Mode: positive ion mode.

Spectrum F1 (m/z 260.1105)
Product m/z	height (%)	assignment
126.0555	1	C6H8NO2+ (loss of C3H11NaO4)
136.0755	1	C8H10NO+ (loss of CH9NaO5)
168.0659	1	C8H10NO3+ (loss of CH9NaO3)
179.0708	1
186.1129	2	C9H16NO3+ (loss of H3NaO3)
199.0942	1	C8H16NaO4+ (loss of CH3NO2)
214.0863	1
216.1390	2
217.1049	3	C8H18NaO5+ (loss of HNCO)
217.1334	1
225.1168	1
242.0836	1
242.1185	1
260.1105	100	precursor
Result: Tentatively 2-[2-[2-(2-hydroxyethoxy)ethoxy]ethoxy]ethyl carbamate, NC(=O)OCCOCCOCCOCCO (C9H19NO6, [M+Na]+). Class: Carboxylic acids and derivatives. Another ion of the same compound would help confirm this. Confidence 0.69. Eluted at 2.2 min.

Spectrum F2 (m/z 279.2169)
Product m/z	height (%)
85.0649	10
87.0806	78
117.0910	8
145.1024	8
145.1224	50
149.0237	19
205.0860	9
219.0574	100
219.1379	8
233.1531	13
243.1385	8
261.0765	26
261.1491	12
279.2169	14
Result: C14H31O5+; most likely C14H30O5 as [M+H]+. No structure assigned. Eluted at 6.7 min.

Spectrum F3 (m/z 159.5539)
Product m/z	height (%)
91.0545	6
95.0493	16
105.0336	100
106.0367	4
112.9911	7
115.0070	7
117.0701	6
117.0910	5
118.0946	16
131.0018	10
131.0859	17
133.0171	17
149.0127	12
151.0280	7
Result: Unknown. Eluted at 7.6 min.

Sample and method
Source given for the study: environmental samples
MS platform: Q Exactive
Sample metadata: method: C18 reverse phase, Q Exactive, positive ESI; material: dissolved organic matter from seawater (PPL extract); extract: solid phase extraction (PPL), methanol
Title: Lab ETNP 2017 and 2018
